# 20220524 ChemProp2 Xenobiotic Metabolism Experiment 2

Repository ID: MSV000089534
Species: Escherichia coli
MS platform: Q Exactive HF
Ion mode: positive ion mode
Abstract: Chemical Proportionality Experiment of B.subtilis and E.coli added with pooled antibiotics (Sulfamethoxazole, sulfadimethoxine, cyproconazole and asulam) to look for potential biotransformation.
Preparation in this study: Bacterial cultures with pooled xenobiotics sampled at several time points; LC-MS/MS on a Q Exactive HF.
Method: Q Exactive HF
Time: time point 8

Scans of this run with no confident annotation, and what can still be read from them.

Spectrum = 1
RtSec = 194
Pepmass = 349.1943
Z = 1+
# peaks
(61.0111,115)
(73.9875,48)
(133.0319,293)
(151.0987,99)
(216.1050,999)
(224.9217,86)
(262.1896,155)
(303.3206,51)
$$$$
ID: Candidate ion formulas, none certain: C19H29N2O2S+ 0.22. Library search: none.

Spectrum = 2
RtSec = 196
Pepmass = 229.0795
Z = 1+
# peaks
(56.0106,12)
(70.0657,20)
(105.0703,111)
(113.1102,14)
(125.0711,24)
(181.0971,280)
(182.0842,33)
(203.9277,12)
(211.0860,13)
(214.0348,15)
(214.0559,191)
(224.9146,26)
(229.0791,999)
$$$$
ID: Low-mass fragments fit 70.0657 C4H8N+. Formula: undetermined. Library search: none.

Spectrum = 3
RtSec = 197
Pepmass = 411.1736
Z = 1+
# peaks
(93.0703,49) [C7H9+]
(121.0649,999) [C8H9O+]
(123.0555,84) [C6H7N2O+]
(171.0585,115) [C7H11N2OS+]
(189.1022,94) [C11H13N2O+]
(243.1129,56) [C14H15N2O2+]
(291.1159,536) [C15H19N2O2S+]
(411.1735,121) [C23H27N2O3S+ (precursor)]
$$$$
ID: Tentative composition C23H27N2O3S+. (p = 0.55).
Candidates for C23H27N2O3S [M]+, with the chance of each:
  CSCCC(=O)c1n(CCc2ccc(O)cc2)cc[n+]1CCc1ccc(O)cc1 (in silico), p=0.14
  none of these, p=0.86

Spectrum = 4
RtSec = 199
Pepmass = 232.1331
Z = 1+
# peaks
(62.0226,48)
(71.0681,43)
(102.0548,49) [C4H8NO2+]
(105.0702,70) [C8H9+]
(116.0708,82) [C5H10NO2+]
(121.0649,999) [C8H9O+]
(174.1274,241) [C12H16N+ (C2H2O2 lost)]
(214.1220,49) [C14H16NO+ (H2O lost)]
(215.0323,43)
(224.9214,97)
(232.1335,192) [C14H18NO2+ (precursor)]
$$$$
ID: Tentatively N-[2-(4-hydroxyphenyl)ethyl]hex-5-ynamide, C#CCCCC(=O)NCCc1ccc(O)cc1 (C14H17NO2, [M+H]+). Likely class: Phenols. (p = 0.54).
Candidates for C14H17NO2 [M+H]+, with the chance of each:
  N-[2-(4-hydroxyphenyl)ethyl]hex-5-ynamide, C#CCCCC(=O)NCCc1ccc(O)cc1, p=0.54
  none of these, p=0.46

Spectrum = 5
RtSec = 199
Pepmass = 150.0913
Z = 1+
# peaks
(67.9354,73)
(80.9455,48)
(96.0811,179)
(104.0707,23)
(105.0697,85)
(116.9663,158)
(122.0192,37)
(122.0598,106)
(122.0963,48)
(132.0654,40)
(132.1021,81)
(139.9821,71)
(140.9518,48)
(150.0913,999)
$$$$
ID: Tentative composition C9H12NO+.

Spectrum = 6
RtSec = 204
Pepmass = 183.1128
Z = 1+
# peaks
(72.0450,128) [C3H6NO+]
(74.0970,110) [C4H12N+]
(84.0814,79) [C5H10N+ (C4H5NO2 lost)]
(86.0968,87) [C5H12N+ (C4H3NO2 lost)]
(99.0557,57) [C4H7N2O+ (C5H8O lost)]
(113.0712,110) [C5H9N2O+ (C4H6O lost)]
(113.9639,154)
(114.0913,131) [C6H12NO+ (C3H3NO lost)]
(127.1226,228) [C7H15N2+ (C2O2 lost)]
(131.9744,162)
(155.1179,325) [C8H15N2O+ (CO lost)]
(155.9744,69)
(177.9560,55)
(183.1128,999) [C9H15N2O2+ (precursor)]
$$$$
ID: Tentative composition C9H15N2O2+. This spectrum alone may not be enough to confirm it. (p = 0.82).
Candidates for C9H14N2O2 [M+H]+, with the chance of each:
  Cyclo(dehydroala-Leu), C=C1NC(=O)C(CC(C)C)NC1=O, p=0.16
  Cyclo-(dehydroAla-Ile), C=C1NC(=O)C(C(C)CC)NC1=O, p=0.03
  none of these, p=0.81

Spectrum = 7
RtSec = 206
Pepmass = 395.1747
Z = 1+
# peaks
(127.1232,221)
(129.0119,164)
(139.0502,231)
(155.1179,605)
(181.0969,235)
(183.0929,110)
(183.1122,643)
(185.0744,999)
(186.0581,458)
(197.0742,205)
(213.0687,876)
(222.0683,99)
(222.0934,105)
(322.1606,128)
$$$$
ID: Low-mass fragments fit 155.1179 C8H15N2O+, 139.0502 C6H7N2O2+, 127.1232 C7H15N2+. Formula: undetermined. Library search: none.

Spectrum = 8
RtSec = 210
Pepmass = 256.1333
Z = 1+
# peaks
(91.0548,110) [C7H7+]
(93.0704,33)
(121.0650,999) [C8H9O+]
(138.0913,112) [C8H12NO+]
(256.1320,41) [C16H18NO2+ (precursor)]
$$$$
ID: Tentatively N-[2-(4-hydroxyphenyl)ethyl]-2-phenylacetamide, O=C(Cc1ccccc1)NCCc1ccc(O)cc1 (C16H17NO2, [M+H]+). (p = 0.68).
Candidates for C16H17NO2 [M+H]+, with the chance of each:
  N-[2-(4-hydroxyphenyl)ethyl]-2-phenylacetamide, O=C(Cc1ccccc1)NCCc1ccc(O)cc1, p=0.68
  none of these, p=0.32

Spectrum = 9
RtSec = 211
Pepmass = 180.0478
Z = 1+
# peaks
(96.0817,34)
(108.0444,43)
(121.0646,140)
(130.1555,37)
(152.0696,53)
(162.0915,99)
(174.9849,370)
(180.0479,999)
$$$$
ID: Tentative composition C9H10NOS+.

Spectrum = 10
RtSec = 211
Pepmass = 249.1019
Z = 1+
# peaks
(105.0700,258) [C8H9+]
(157.9662,31)
(224.9194,40)
(234.0801,34)
(249.1022,999) [C16H13N2O+ (precursor)]
$$$$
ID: Likely formula C16H12N2O ([M+H]+, ion C16H13N2O+). (p = 0.83).
Candidates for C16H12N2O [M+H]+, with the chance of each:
  4-(2,6-dimethylphenoxy)benzene-1,2-dicarbonitrile, Cc1cccc(C)c1Oc1ccc(C#N)c(C#N)c1, p=0.14
  4-(3,5-dimethylphenoxy)benzene-1,2-dicarbonitrile, Cc1cc(C)cc(Oc2ccc(C#N)c(C#N)c2)c1, p=0.05
  none of these, p=0.81

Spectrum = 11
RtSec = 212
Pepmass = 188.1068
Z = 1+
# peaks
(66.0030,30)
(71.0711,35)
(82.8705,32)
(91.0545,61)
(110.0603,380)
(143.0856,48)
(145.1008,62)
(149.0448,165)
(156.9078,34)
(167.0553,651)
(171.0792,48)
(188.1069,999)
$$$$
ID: The ion is C12H14NO+. This scan alone may not settle the call.

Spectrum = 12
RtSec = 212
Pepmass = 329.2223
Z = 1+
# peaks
(57.0704,120) [C4H9+]
(74.0970,999) [C4H12N+]
(121.0649,100) [C8H9O+]
(134.1037,32)
(220.8277,135)
(227.1349,34)
(296.1193,38)
(303.3388,36)
$$$$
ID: Likely formula C20H28N2O2 ([M+H]+, ion C20H29N2O2+). (p = 0.73)

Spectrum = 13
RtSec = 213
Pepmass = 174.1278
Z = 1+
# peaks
(57.0341,35)
(88.0216,19)
(91.0545,57) [C7H7+ (C5H9N lost)]
(118.0651,83) [C8H8N+ (C4H8 lost)]
(132.0809,253) [C9H10N+ (C3H6 lost)]
(144.0805,37) [C10H10N+ (C2H6 lost)]
(145.0886,28) [C10H11N+•]
(146.0968,26) [C10H12N+ (C2H4 lost)]
(157.0656,21)
(159.1044,65) [C11H13N+•]
(174.1277,999) [C12H16N+ (precursor)]
$$$$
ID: Likely 2,2,4-Trimethyl-1,2-dihydroquinoline, CC1=CC(C)(C)Nc2ccccc21 (C12H15N, [M+H]+). Likely class: Quinolines and derivatives. (p = 0.84).
Candidates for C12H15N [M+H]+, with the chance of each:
  2,2,4-Trimethyl-1,2-dihydroquinoline, CC1=CC(C)(C)Nc2ccccc21, p=0.84
  none of these, p=0.16

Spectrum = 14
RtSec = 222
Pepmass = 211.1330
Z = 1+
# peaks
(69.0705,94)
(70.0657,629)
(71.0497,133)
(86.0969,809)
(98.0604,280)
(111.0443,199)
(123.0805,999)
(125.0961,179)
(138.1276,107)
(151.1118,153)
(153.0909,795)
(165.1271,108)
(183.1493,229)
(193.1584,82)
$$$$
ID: Losses from the precursor: CH2O2 to 165.1271, C2H4O2 to 151.1118. Low-mass fragments fit 165.1271 C11H17O+, 151.1118 C10H15O+, 138.1276 C9H16N+, 125.0961 C8H13O+, 123.0805 C8H11O+, 111.0443 C6H7O2+, 86.0969 C5H12N+, 71.0497 C4H7O+, 69.0705 C5H9+. Possible markers: 86.0969 (leucine or isoleucine immonium). Formula: undetermined. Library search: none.

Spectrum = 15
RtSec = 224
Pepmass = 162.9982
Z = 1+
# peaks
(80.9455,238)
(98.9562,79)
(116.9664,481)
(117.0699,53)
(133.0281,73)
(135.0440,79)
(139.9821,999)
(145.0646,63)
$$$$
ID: Reads as inorganic or metal-containing ion. This scan alone may not settle the call. (p = 0.78)

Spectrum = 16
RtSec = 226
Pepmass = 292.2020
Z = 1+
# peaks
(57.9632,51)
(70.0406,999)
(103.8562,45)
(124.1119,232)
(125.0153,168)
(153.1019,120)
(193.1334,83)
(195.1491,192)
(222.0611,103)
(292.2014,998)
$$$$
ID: Candidate ion formulas, none certain: C16H26N3O2+ 0.77. If right, neutral C16H25N3O2, [M+H]+. Under C16H26N3O2+: peaks explained: 195.1491 C11H19N2O+, 193.1334 C11H17N2O+, 153.1019 C8H13N2O+, 124.1119 C8H14N+. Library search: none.

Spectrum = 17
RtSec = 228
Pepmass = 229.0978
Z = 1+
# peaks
(108.0453,46) [C6H6NO+]
(123.0917,37)
(125.0714,92) [C6H9N2O+]
(144.0447,48) [C9H6NO+ (C4H7NO lost)]
(145.0760,54) [C9H9N2+ (C4H4O2 lost)]
(153.1025,33)
(181.0971,432)
(183.0918,58) [C12H11N2+ (CH2O2 lost)]
(185.1073,241) [C12H13N2+ (CO2 lost)]
(201.1022,100) [C12H13N2O+ (CO lost)]
(211.0889,48)
(224.8911,46)
(229.0972,999) [C13H13N2O2+ (precursor)]
$$$$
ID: Tentative composition C13H13N2O2+. (p = 0.51)

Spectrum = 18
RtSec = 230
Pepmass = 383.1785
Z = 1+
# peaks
(105.0701,772) [C8H9+]
(121.0653,108) [C8H9O+]
(137.1005,34)
(172.1117,139) [C12H14N+]
(196.8326,33)
(198.0912,341) [C13H12NO+]
(200.1072,999) [C13H14NO+]
(215.1184,67) [C13H15N2O+]
(224.0062,43)
(246.0948,112) [C14H16NOS+]
$$$$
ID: Tentative composition C22H27N2O2S+. (p = 0.73)

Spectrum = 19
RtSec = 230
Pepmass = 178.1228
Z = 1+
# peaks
(88.0221,209)
(119.0494,56) [C8H7O+ (C3H9N lost)]
(136.1121,999) [C9H14N+ (C2H2O lost)]
(178.1222,426) [C11H16NO+ (precursor)]
$$$$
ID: Likely formula C11H15NO ([M+H]+, ion C11H16NO+). (p = 0.82)

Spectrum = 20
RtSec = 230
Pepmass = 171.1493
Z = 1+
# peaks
(55.0549,127) [C4H7+]
(69.0706,31)
(72.0450,974) [C3H6NO+ (C6H13N lost)]
(72.0813,46) [C4H10N+ (C5H9NO lost)]
(83.0861,257) [C6H11+ (C3H8N2O lost)]
(86.0969,34)
(89.0714,999) [C3H9N2O+ (C6H10 lost)]
(126.0917,31)
(171.1491,847) [C9H19N2O+ (precursor)]
$$$$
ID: Likely formula C9H18N2O ([M+H]+, ion C9H19N2O+). (p = 0.90).
Candidates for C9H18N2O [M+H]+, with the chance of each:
  3-Cyclohexyl-1,1-dimethylurea, CN(C)C(=O)NC1CCCCC1, p=0.28
  none of these, p=0.72

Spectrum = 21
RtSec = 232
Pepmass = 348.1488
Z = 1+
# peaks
(68.9225,16)
(77.0053,22)
(96.9893,17)
(220.1976,85)
(231.0919,146) [C16H11N2+]
(232.0991,134) [C16H12N2+•]
(247.1534,21)
(255.0912,62) [C18H11N2+ (C6H7N lost)]
(256.0994,107) [C18H12N2+•]
(305.1045,27)
(331.1205,40)
(332.1220,29)
(346.1293,22)
(348.1479,999) [C24H18N3+ (precursor)]
$$$$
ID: Tentative composition C24H18N3+. This scan alone may not settle the call. (p = 0.68)

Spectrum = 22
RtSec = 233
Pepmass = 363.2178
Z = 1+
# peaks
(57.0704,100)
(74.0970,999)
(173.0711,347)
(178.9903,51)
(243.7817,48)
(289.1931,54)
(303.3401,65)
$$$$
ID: Candidate ion formulas, none certain: C22H27N4O+ 0.68. If right, neutral C22H26N4O, [M+H]+. Under C22H27N4O+: fragment formulas: 173.0711 C10H9N2O+, 74.0970 C4H12N+, 57.0704 C4H9+. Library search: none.

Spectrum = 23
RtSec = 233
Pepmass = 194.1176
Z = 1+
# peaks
(58.0657,291) [C3H8N+]
(66.0094,35)
(101.0359,38)
(121.0650,58) [C8H9O+ (C3H7NO lost)]
(135.0441,877) [C8H7O2+ (C3H9N lost)]
(138.9341,42)
(141.9695,85)
(146.0453,43)
(149.0600,70) [C9H9O2+ (C2H7N lost)]
(165.0226,275)
(170.9735,204)
(194.1171,999) [C11H16NO2+ (precursor)]
$$$$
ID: Tentatively (4-carboxyphenyl)methyl-trimethylazanium, C[N+](C)(C)Cc1ccc(C(=O)O)cc1 (C11H16NO2, [M]+). (p = 0.52).
Candidates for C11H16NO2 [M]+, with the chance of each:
  (4-carboxyphenyl)methyl-trimethylazanium, C[N+](C)(C)Cc1ccc(C(=O)O)cc1, p=0.52
  (3-carboxyphenyl)methyl-trimethylazanium, C[N+](C)(C)Cc1cccc(C(=O)O)c1, p=0.06
  none of these, p=0.42

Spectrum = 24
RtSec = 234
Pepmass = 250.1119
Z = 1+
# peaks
(69.0705,188) [C5H9+]
(134.0461,51) [C5H4N5+]
(165.0228,32)
(182.0494,999) [C6H8N5S+ (C5H8 lost)]
(194.0494,121) [C7H8N5S+ (C4H8 lost)]
(250.1118,261) [C11H16N5S+ (precursor)]
$$$$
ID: Tentatively N-(3-methylbut-2-enyl)-2-methylsulfanyl-7H-purin-6-amine, CSc1nc(NCC=C(C)C)c2[nH]cnc2n1 (C11H15N5S, [M+H]+). (p = 0.62).
Candidates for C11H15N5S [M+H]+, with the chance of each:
  N-(3-methylbut-2-enyl)-2-methylsulfanyl-7H-purin-6-amine, CSc1nc(NCC=C(C)C)c2[nH]cnc2n1, p=0.62
  none of these, p=0.38

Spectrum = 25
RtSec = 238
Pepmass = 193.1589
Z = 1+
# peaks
(67.0548,77) [C5H7+]
(69.0702,57) [C5H9+]
(95.0860,63) [C7H11+ (C6H10O lost)]
(109.1018,176) [C8H13+ (C5H8O lost)]
(119.0857,80) [C9H11+ (C4H10O lost)]
(121.1012,62) [C9H13+ (C4H8O lost)]
(133.1005,46) [C10H13+ (C3H8O lost)]
(135.1167,141) [C10H15+ (C3H6O lost)]
(137.0961,855) [C9H13O+ (C4H8 lost)]
(141.9703,52)
(151.1116,111) [C10H15O+ (C3H6 lost)]
(170.9728,62)
(175.1483,210) [C13H19+ (H2O lost)]
(193.1587,999) [C13H21O+ (precursor)]
$$$$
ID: Likely formula C13H20O ([M+H]+, ion C13H21O+). (p = 0.80).
Candidates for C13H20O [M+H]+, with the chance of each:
  Ionone, CC(=O)C=CC1C(C)=CCCC1(C)C, p=0.42
  3,5,5-trimethyl-6-(2-methylprop-1-enyl)cyclohex-3-en-1-one, CC(C)=CC1C(=O)CC(C)=CC1(C)C, p=0.04
  none of these, p=0.54

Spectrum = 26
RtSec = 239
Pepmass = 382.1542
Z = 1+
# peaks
(69.0705,34)
(182.0495,899) [C6H8N5S+]
(194.0494,327) [C7H8N5S+]
(250.1118,999) [C11H16N5S+ from *n1cnc2c(NCC=C(C)C)nc(SC)nc21]
(382.1541,191) [C16H24N5O4S+ (precursor)]
$$$$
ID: Likely CSc1nc(NCC=C(C)C)c2ncn(C3OC(CO)C(O)C3O)c2n1 (C16H23N5O4S, [M+H]+). Likely class: Purine nucleosides. (p = 0.78).
Candidates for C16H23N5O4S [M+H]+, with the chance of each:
  CSc1nc(NCC=C(C)C)c2ncn(C3OC(CO)C(O)C3O)c2n1, p=0.78
  none of these, p=0.22

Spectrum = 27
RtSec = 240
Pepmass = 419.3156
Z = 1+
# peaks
(57.0705,514) [C4H9+]
(71.0861,999) [C5H11+]
(85.1017,500) [C6H13+]
(149.0234,930) [C8H5O3+]
(216.8680,68)
(224.9165,66)
$$$$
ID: Likely formula C26H42O4 ([M+H]+, ion C26H43O4+). Likely class: Benzene and substituted derivatives. (p = 0.98).
Candidates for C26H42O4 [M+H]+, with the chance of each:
  Diisononyl phthalate, CC(C)CCCCCCOC(=O)c1ccccc1C(=O)OCCCCCCC(C)C, p=0.30
  Bis(3,5,5-trimethylhexyl) phthalate, CC(CCOC(=O)c1ccccc1C(=O)OCCC(C)CC(C)(C)C)CC(C)(C)C, p=0.05
  bis(2,4-dimethylheptyl) benzene-1,2-dicarboxylate, CCCC(C)CC(C)COC(=O)c1ccccc1C(=O)OCC(C)CC(C)CCC, p=0.03
  none of these, p=0.62

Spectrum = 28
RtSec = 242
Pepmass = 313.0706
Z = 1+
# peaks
(62.9152,36)
(67.0504,35)
(80.9482,54)
(97.1275,44)
(159.2005,43)
(222.9526,106)
(298.0470,849) [C16H10O6+•]
(303.1178,38)
(303.3254,49)
(313.0703,999) [C17H13O6+ (precursor)]
$$$$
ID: Likely formula C17H12O6 ([M+H]+, ion C17H13O6+). (p = 0.88).
Candidates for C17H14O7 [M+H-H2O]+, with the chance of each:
  malvidin, COc1cc(-c2[o+]c3cc(O)cc(O)c3cc2O)cc(OC)c1[O-], p=0.17
  none of these, p=0.83

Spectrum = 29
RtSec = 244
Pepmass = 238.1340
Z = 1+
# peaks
(52.0327,29)
(80.0501,37) [C5H6N+]
(121.0763,322) [C7H9N2+]
(139.0865,260)
(215.0090,43)
(224.9138,44)
(238.1338,999) [C15H16N3+ (precursor)]
$$$$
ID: Tentative composition C15H16N3+. This scan alone may not settle the call. (p = 0.79)
